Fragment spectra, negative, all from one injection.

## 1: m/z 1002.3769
284.0931:100[C16H14NO4-] 121.0295:23[C7H5O2-] 72.9931:22[C2HO3-] 238.0874:19[C15H12NO2-] 210.0927:7[C14H12NO-] 119.0502:6[C8H7O-] 266.0820:5[C16H12NO3-] 120.0456:4[C7H6NO-] 125.0246:2 129.0710:1 221.0929:1 452.6892:1 276.1142:1 89.0247:1 94.8793:1 95.9199:1
Assignment: [M+CH3COO]- of C50H57NO17; a weak lead is 10-Deacetyl-7-xylosyl Paclitaxel, CC(=O)OC12COC1CC(OC1OCC(O)C(O)C1O)C1(C)C(=O)C(O)C3=C(C)C(OC(=O)C(O)C(NC(=O)c4ccccc4)c4ccccc4)CC(O)(C(OC(=O)c4ccccc4)C21)C3(C)C or something close to it. Confidence 0.56. Collision energy 27.5.
Candidates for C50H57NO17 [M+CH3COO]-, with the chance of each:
  10-Deacetyl-7-xylosyl Paclitaxel, CC(=O)OC12COC1CC(OC1OCC(O)C(O)C1O)C1(C)C(=O)C(O)C3=C(C)C(OC(=O)C(O)C(NC(=O)c4ccccc4)c4ccccc4)CC(O)(C(OC(=O)c4ccccc4)C21)C3(C)C: 56%
  not listed: 44%

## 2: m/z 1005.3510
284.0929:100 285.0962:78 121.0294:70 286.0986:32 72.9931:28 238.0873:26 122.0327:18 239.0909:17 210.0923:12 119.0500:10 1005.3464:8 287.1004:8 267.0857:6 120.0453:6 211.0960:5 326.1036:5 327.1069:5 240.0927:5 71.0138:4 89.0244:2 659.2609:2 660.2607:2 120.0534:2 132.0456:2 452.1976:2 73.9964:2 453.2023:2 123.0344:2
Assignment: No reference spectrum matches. No confident formula. By mass alone: 119.0500 C8H7O-, 72.9931 C2HO3-. Collision energy 27.5.

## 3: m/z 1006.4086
180.0666:100[C9H10NO3-] 288.1242:83[C16H18NO4-] 121.0295:26[C7H5O2-] 134.0611:12[C8H8NO-] 162.0562:8[C9H8NO2-] 72.9931:7[C2HO3-] 657.2552:4[C34H41O13-] 330.1345:3 451.1966:3 118.0661:2 242.1181:2 270.1130:1 89.0246:1 675.2620:1 71.0138:1 119.0497:1
Assignment: Ion formula probably C52H64NO19-. Confidence 0.57. Collision energy 27.5.
Candidates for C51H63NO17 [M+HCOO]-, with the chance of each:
  C=C(OC1CC2(O)C(OC(=O)c3ccccc3)C3C4(OC(C)=O)COC4CC(OC4OCC(O)C(O)C4O)C3(C)C(=O)C(OC(C)=O)C(=C1C)C2(C)C)C(O)C(NC(=O)C(C)=CC)c1ccccc1: 35%
  not listed: 65%

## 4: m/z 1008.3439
284.0931:100[C16H14NO4-] 1008.3437:56[C51H59ClNO18- (precursor)] 121.0295:44[C7H5O2-] 238.0875:17[C15H12NO2-] 72.9930:10[C2HO3-] 210.0921:8[C14H12NO-] 687.2695:7 119.0502:3 266.0816:3 120.0452:2 89.0244:2 326.1026:1 293.8705:1 337.3532:1 410.7561:1 101.0247:1 644.0971:1 422.1847:1 517.3910:1 91.0035:1
Assignment: Likely formula C51H59NO18 ([M+Cl]-, ion C51H59ClNO18-). Confidence 0.78. Collision energy 27.5.

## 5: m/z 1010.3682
88.9881:100[C2HO4-] 89.0244:8[C3H5O3-] 88.0039:7[C2H2NO3-] 262.1078:3 665.3334:2 87.0085:1 491.1769:1 610.6824:1 85.8773:1 163.8277:1
Assignment: Likely formula C38H65N3O28 ([M-H]-, ion C38H64N3O28-). Confidence 0.74. Collision energy 27.5.

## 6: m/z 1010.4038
121.0295:100[C7H5O2-] 657.2574:66[C34H41O13-] 451.1969:23[C23H31O9-] 319.1555:19[C18H23O5-] 890.3610:9[C47H56NO16-] 71.0138:7[C3H3O2-] 301.1445:6[C18H21O4-] 89.0245:6[C3H5O3-] 493.2107:3 535.2176:3 201.1290:2 250.1077:2 615.2547:2 387.1312:2 325.1431:2 429.1383:2 545.9067:2 131.0347:1
Assignment: Ion formula probably C51H64NO20-. Confidence 0.53. Collision energy 27.5.

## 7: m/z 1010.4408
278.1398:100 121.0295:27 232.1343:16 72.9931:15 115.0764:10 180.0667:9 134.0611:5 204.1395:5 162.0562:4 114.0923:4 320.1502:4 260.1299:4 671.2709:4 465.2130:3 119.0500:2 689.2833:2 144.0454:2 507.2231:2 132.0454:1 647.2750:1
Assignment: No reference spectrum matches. No confident formula. By mass alone: 115.0764 C6H11O2-, 72.9931 C2HO3-. Collision energy 27.5.

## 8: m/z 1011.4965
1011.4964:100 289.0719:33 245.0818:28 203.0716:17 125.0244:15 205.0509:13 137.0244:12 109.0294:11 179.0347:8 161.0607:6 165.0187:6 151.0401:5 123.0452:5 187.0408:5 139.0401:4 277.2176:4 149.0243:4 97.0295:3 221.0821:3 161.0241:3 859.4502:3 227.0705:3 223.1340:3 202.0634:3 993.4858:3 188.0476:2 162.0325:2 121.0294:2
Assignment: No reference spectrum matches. No confident formula. By mass alone: 139.0401 C7H7O3-, 125.0244 C6H5O3-, 123.0452 C7H7O2-, 121.0294 C7H5O2-, 109.0294 C6H5O2-, 97.0295 C5H5O2-. Collision energy 27.5.

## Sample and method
Organism listed for the study: Taxus wallichiana var. chinensis
Mass spectrometer: Q Exactive
Study: Reference metabolome of Taxus wallichiana var. chinensis, several tissues, redundant spectra removed
